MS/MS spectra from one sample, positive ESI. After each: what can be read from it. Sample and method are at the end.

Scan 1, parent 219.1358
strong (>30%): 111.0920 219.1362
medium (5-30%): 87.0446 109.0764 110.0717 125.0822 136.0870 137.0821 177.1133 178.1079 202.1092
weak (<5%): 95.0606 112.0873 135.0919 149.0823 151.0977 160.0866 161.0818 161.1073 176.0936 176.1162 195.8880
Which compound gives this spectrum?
Best ion formula, uncertain: C10H15N6+. (p = 0.74). RT 29 s.
Annotated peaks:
- 109.0764 C6H9N2+
- 110.0717 C5H8N3+
- 111.0920 C6H11N2+
- 112.0873 C5H10N3+
- 125.0822 C5H9N4+ (loss of C5H6N2)
- 135.0919 C8H11N2+ (loss of C2H4N4)
- 136.0870 C7H10N3+ (loss of C3H5N3)
- 137.0821 C6H9N4+ (loss of C4H6N2)
- 151.0977 C7H11N4+ (loss of C3H4N2)
- 160.0866 C9H10N3+ (loss of CH5N3)
- 161.0818 C8H9N4+ (loss of C2H6N2)
- 176.0936 C8H10N5+ (loss of C2H5N)
- 202.1092 C10H12N5+ (loss of NH3)
- 219.1362 C10H15N6+ precursor
Chance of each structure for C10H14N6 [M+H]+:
- Cc1cc(Nc2cn(C)nc2C)nc(N)n1 (7%)
- 1,4,7-triazecane-1,4,7-tricarbonitrile, N#CN1CCCN(C#N)CCN(C#N)CC1 (4%)
- none of these (89%)

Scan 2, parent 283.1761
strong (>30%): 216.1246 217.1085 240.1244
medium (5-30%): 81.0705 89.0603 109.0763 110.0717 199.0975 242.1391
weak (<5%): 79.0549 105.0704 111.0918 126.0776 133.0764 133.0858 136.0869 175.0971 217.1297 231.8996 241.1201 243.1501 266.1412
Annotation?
Low-mass fragments fit 110.0717 C5H8N3+, 109.0763 C6H9N2+, 89.0603 C4H9O2+, 81.0705 C6H9+. RT 29 s.

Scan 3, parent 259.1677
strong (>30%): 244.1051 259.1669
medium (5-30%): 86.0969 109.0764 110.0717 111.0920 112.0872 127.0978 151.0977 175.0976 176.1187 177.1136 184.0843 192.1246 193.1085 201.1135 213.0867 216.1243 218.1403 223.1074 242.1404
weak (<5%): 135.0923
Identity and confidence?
Low-mass fragments fit 127.0978 C5H11N4+, 112.0872 C5H10N3+, 111.0920 C6H11N2+, 110.0717 C5H8N3+, 109.0764 C6H9N2+, 86.0969 C5H12N+. Possible markers: 110.0717 (histidine immonium), 86.0969 (leucine or isoleucine immonium). RT 30 s.

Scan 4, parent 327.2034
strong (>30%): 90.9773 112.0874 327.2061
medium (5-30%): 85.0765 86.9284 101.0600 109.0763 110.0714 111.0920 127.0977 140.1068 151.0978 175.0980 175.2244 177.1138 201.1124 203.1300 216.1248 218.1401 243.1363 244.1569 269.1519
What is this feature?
Low-mass fragments fit 127.0977 C5H11N4+, 112.0874 C5H10N3+, 111.0920 C6H11N2+, 110.0714 C5H8N3+, 109.0763 C6H9N2+, 101.0600 C5H9O2+, 85.0765 C4H9N2+. Possible markers: 110.0714 (histidine immonium). RT 30 s.

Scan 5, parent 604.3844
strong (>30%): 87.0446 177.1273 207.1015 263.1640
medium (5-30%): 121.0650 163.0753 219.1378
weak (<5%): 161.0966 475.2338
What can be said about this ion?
Likely Cc1cc(CCC(=O)OCCOCCOCCOC(=O)CCc2cc(C)c(O)c(C(C)(C)C)c2)cc(C(C)(C)C)c1O (C34H50O8, [M+NH4]+). Class: Benzene and substituted derivatives. (p = 0.85). RT 31 s.
Annotated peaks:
- 87.0446 C4H7O2+
- 121.0650 C8H9O+
- 163.0753 C10H11O2+
- 177.1273 C12H17O+ (*Cc1cc(C)c(O)c(C(C)(C)C)c1)
- 207.1015 C12H15O3+
- 219.1378 C14H19O2+ (*C(=O)CCc1cc(C)c(O)c(C(C)(C)C)c1)
- 263.1640 C16H23O3+ (*CCOC(=O)CCc1cc(C)c(O)c(C(C)(C)C)c1)
Chance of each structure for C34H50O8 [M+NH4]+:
- Cc1cc(CCC(=O)OCCOCCOCCOC(=O)CCc2cc(C)c(O)c(C(C)(C)C)c2)cc(C(C)(C)C)c1O (85%)
- none of these (15%)

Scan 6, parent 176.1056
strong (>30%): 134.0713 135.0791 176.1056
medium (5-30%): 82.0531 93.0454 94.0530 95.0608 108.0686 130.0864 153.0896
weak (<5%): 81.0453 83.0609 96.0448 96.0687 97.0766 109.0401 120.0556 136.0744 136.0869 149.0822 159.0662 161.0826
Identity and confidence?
Low-mass fragments fit 134.0713 C7H8N3+. RT 32 s.

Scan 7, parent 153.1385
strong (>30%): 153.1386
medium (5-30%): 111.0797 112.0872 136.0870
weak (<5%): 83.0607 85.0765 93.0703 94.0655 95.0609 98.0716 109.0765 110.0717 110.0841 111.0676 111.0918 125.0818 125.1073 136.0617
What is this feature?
Ion formula C9H17N2+; adduct and structure open. This ion alone may not settle the call. RT 33 s.

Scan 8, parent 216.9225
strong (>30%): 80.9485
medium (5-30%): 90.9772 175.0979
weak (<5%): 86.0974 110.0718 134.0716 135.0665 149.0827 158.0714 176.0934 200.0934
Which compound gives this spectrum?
Likely inorganic or metal-containing ion. (p = 0.80). RT 34 s.

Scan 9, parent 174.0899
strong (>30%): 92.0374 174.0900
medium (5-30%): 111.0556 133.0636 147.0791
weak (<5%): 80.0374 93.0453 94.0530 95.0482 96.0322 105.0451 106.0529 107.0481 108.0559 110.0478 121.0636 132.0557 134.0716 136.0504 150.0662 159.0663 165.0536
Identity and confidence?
Losses from the precursor: HCN to 147.0791. Low-mass fragments fit 134.0716 C7H8N3+, 132.0557 C7H6N3+. RT 38 s.

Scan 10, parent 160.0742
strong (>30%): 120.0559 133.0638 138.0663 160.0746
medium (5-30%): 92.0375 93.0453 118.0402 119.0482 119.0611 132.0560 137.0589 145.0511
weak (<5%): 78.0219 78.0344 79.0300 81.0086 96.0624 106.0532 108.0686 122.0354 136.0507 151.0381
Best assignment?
Losses from the precursor: HCN to 133.0638. Low-mass fragments fit 145.0511 C7H5N4+, 132.0560 C7H6N3+, 120.0559 C6H6N3+, 119.0611 C7H7N2+, 118.0402 C6H4N3+, 93.0453 C5H5N2+. RT 39 s.

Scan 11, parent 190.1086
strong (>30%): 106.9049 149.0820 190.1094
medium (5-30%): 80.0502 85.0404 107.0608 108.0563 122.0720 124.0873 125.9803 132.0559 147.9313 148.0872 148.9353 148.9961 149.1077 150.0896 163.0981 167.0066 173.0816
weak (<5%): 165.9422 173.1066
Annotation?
Best ion formula, uncertain: C9H12N5+. This spectrum alone may not be enough to confirm it. (p = 0.75). RT 40 s.
Annotated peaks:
- 80.0502 C5H6N+
- 107.0608 C6H7N2+ (loss of C3H5N3)
- 108.0563 C5H6N3+ (loss of C4H6N2)
- 122.0720 C6H8N3+ (loss of C3H4N2)
- 124.0873 C6H10N3+ (loss of C3H2N2)
- 132.0559 C7H6N3+ (loss of C2H6N2)
- 148.0872 C8H10N3+ (loss of CH2N2)
- 149.0820 C7H9N4+ (loss of C2H3N)
- 150.0896 C7H10N4+•
- 163.0981 C8H11N4+ (loss of HCN)
- 190.1094 C9H12N5+ precursor

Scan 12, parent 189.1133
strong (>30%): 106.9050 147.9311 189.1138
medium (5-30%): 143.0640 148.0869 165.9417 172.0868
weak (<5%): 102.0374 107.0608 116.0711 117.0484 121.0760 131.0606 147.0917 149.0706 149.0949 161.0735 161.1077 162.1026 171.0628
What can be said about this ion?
Best ion formula, uncertain: C10H13N4+. This spectrum alone may not be enough to confirm it. Some main peaks are unassigned, so the spectrum may be mixed. RT 40 s.

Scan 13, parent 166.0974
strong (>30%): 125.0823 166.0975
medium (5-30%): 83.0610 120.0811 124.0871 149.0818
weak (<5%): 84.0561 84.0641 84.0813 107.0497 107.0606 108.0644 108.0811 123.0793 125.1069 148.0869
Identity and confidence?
Ion C8H12N3O+, likely [M+H]+ of C8H11N3O; structure open. RT 41 s.

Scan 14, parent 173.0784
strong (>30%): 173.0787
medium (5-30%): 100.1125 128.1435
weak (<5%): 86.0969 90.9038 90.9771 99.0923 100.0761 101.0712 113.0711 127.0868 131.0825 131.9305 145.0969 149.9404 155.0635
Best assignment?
Low-mass fragments fit 127.0868 C6H11N2O+, 101.0712 C4H9N2O+, 100.0761 C5H10NO+, 99.0923 C5H11N2+. RT 42 s.

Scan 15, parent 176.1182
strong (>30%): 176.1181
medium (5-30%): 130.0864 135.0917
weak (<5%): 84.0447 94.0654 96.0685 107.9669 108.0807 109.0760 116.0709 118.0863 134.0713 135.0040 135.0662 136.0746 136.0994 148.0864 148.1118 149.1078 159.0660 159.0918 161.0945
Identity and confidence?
Best ion formula, uncertain: C10H14N3+. This spectrum alone may not be enough to confirm it. RT 42 s.

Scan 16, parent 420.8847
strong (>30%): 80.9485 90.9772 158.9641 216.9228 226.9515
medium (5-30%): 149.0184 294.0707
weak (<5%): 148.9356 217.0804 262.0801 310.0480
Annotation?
Likely inorganic or metal-containing ion. (p = 0.80). RT 43 s.

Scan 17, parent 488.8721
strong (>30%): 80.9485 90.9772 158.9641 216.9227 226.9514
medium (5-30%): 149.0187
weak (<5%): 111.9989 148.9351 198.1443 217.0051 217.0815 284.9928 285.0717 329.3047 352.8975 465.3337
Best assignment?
Likely inorganic or metal-containing ion. (p = 0.80). RT 43 s.

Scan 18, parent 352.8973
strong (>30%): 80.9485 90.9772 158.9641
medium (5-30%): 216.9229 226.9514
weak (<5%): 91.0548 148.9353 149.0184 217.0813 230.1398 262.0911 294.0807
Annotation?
Likely inorganic or metal-containing ion. (p = 0.80). RT 43 s.

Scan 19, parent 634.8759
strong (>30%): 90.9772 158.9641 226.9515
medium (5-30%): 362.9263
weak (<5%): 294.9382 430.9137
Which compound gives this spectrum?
Likely inorganic or metal-containing ion. (p = 0.80). RT 45 s.

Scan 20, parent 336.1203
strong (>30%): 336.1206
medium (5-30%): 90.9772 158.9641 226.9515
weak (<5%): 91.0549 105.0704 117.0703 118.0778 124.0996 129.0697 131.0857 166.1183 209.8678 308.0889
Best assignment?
Low-mass fragments fit 131.0857 C10H11+, 129.0697 C10H9+, 117.0703 C9H9+, 105.0704 C8H9+, 91.0549 C7H7+. RT 49 s.

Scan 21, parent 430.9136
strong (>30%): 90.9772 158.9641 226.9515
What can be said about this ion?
Probably not a sample metabolite as such: salt cluster ion, C6H6O12Na7+. (p = 0.84). RT 50 s.

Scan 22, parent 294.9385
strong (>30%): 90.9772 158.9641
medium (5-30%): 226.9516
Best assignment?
Likely inorganic or metal-containing ion. (p = 0.80). RT 51 s.

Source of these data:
MS platform: Q Exactive
Study design: Marine sediment was sampled with XAD resin used for in situ extraction of metabolites, and analysed by LC-MS/MS. Runs include sediment extracts, blanks, process controls and a QC.
Run type: blank
Project: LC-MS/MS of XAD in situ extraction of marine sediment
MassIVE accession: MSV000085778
